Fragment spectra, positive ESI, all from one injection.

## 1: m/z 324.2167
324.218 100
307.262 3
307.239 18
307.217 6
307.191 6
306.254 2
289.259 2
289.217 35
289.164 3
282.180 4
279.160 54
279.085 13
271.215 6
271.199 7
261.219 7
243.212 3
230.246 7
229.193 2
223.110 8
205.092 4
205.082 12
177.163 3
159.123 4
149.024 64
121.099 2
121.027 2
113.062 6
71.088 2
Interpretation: Ion formula probably C18H30NO4+. A better scan would help confirm this. tR 53 s.
Annotated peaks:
324.218 C18H30NO4+ (precursor)
307.191 C18H27O4+ (loss of NH3)
279.160 C16H23O4+ (loss of C2H7N)
177.163 C13H21+
149.024 C8H5O3+

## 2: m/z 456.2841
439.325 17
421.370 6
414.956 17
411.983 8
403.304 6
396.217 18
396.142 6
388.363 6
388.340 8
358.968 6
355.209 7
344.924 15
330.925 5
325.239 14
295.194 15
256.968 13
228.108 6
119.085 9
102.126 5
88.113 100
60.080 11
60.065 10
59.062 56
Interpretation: Low-mass fragments fit 119.085 C9H11+, 60.080 C3H10N+. No formula scored well. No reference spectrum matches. tR 54 s.

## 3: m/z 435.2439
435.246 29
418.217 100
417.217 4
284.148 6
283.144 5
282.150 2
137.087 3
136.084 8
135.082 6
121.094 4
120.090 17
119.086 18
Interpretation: Mass differences fit NH3 to 418.217. Low-mass fragments fit 119.086 C9H11+. No formula scored well. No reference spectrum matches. tR 43 s.

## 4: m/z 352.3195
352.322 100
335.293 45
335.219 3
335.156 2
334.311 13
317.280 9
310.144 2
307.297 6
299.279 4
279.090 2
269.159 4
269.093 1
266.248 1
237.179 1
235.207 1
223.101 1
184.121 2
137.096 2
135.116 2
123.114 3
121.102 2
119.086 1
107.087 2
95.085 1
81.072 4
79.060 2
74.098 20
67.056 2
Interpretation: Ion formula probably C22H42NO2+. A better scan would help confirm this. tR 53 s.
Annotated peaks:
352.322 C22H42NO2+ (precursor)
335.293 C22H39O2+ (loss of NH3)
334.311 C22H40NO+ (loss of H2O)
307.297 C21H39O+ (loss of CH3NO)
137.096 C9H13O+
135.116 C10H15+

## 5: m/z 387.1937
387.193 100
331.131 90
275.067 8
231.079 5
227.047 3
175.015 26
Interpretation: Mass differences fit C4H8 to 331.131. Formula candidates: C19H32O6P+, score 0.10. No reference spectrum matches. tR 45 s.

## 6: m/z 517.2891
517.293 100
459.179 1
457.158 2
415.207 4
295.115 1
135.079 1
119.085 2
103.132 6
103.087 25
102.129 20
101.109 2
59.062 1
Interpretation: Low-mass fragments fit 119.085 C9H11+, 103.087 C4H11N2O+. No formula scored well. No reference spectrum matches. tR 43 s.

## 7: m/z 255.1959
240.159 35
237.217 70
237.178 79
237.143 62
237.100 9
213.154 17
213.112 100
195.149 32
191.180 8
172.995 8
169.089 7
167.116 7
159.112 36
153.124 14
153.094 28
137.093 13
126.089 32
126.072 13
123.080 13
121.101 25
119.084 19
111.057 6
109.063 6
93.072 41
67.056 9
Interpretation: Low-mass fragments fit 123.080 C8H11O+, 121.101 C9H13+. No formula scored well. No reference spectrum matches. tR 37 s.

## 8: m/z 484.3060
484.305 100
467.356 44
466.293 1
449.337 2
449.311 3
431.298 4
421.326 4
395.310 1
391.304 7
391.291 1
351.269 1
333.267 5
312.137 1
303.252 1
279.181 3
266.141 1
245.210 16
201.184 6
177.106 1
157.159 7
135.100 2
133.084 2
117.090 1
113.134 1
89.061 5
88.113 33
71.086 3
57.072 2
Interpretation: Low-mass fragments fit 157.159 C10H21O+, 71.086 C5H11+. No formula scored well. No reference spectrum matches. tR 59 s.

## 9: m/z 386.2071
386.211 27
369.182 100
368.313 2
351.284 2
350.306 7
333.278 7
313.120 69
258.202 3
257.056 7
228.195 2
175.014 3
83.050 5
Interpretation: Ion formula probably C19H33NO5P+. tR 53 s.
Annotated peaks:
386.211 C19H33NO5P+ (precursor)
369.182 C19H30O5P+ (loss of NH3)
313.120 C15H22O5P+ (loss of C4H11N)
257.056 C11H14O5P+

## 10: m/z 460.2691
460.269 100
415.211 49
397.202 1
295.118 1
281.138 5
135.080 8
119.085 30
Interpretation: Ion formula probably C26H38NO6+. tR 38 s.
Annotated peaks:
460.269 C26H38NO6+ (precursor)
415.211 C24H31O6+ (loss of C2H7N)
281.138 C15H21O5+
135.080 C9H11O+
119.085 C9H11+

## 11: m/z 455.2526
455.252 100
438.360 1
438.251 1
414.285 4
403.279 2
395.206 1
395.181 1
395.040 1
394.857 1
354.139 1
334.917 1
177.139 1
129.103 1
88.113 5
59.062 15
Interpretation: Ion formula probably C26H35N2O5+. Another ion of the same compound would help confirm this. tR 59 s.

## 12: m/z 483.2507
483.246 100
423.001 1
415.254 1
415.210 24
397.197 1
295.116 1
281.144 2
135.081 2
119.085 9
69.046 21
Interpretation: Low-mass fragments fit 135.081 C9H11O+, 119.085 C9H11+. No formula scored well. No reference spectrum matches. tR 38 s.

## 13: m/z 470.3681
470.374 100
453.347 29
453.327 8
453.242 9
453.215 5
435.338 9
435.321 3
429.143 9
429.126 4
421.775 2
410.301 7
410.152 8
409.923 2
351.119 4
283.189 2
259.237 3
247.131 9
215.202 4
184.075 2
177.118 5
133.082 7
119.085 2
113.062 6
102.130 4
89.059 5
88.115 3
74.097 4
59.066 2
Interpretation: Low-mass fragments fit 119.085 C9H11+, 89.059 C4H9O2+, 74.097 C4H12N+. No formula scored well. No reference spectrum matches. tR 59 s.

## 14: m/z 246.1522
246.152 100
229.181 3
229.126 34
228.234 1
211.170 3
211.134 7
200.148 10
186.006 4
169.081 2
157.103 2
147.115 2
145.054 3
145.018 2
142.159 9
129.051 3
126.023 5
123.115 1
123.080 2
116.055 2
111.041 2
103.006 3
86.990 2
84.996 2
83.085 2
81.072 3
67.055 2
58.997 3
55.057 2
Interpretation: Tentatively 2-octyl-1,3-thiazolidine-4-carboxylic acid, CCCCCCCCC1NC(C(=O)O)CS1 (C12H23NO2S, [M+H]+). tR 34 s.
Annotated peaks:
246.152 C12H24NO2S+ (precursor)
229.126 C12H21O2S+ (loss of NH3)
157.103 C9H17S+ (loss of C3H7NO2)
142.159 C9H20N+
123.080 C8H11O+
86.990 C3H3OS+
83.085 C6H11+
Ranked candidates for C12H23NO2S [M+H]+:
2-octyl-1,3-thiazolidine-4-carboxylic acid, CCCCCCCCC1NC(C(=O)O)CS1: 64%
none of these: 36%

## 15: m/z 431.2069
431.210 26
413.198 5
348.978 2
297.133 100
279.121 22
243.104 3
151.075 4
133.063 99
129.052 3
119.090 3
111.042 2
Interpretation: Formula candidates: C22H28FN4O4+, score 0.10. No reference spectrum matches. tR 37 s.

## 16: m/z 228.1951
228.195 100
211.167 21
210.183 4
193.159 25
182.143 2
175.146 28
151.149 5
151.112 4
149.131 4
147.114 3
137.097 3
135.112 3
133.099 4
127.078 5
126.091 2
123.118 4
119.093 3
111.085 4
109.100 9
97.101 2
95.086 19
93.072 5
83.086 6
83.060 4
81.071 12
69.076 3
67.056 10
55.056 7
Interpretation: Composition C13H26NO2+; not identified further. A better scan would help confirm this. tR 37 s.

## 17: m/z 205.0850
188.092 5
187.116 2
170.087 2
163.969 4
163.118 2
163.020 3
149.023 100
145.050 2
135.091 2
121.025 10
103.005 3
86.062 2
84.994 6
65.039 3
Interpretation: Likely Monobutyl phthalate, CCCCOC(=O)c1ccccc1C(=O)O or a close isomer (C12H14O4, [M+H-H2O]+). Class: Benzene and substituted derivatives. tR 61 s.
Annotated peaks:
149.023 C8H5O3+ (loss of C4H8)
Ranked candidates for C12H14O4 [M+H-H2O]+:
Monobutyl phthalate, CCCCOC(=O)c1ccccc1C(=O)O: 38%
none of these: 62%

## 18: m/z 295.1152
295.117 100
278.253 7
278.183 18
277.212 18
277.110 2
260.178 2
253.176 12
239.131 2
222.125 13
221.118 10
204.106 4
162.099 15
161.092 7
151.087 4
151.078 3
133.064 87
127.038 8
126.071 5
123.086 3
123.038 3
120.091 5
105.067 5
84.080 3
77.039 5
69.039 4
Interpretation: Ion formula probably C15H19O6+. A better scan would help confirm this. tR 42 s.
Annotated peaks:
295.117 C15H19O6+ (precursor)
222.125 C13H18O3+•
221.118 C13H17O3+ (loss of C2H2O3)
133.064 C9H9O+
77.039 C6H5+

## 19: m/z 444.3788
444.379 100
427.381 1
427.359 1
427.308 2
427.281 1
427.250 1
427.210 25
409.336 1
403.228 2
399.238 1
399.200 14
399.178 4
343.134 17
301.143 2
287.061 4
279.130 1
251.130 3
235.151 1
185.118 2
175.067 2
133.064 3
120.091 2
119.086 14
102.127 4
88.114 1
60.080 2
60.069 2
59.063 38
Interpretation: Low-mass fragments fit 119.086 C9H11+, 102.127 C6H16N+, 60.080 C3H10N+. No formula scored well. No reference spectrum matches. tR 58 s.

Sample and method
Species: Homo sapiens
Strain: HuH-7 Lok
Time: 24 h
Material: cultured hepatoma cells
Method: positive mode QTOF lipidomics
Medium: delipidated serum DMEM
Genotype: empty vector control
Treatment: oleic acid 200 uM
Title: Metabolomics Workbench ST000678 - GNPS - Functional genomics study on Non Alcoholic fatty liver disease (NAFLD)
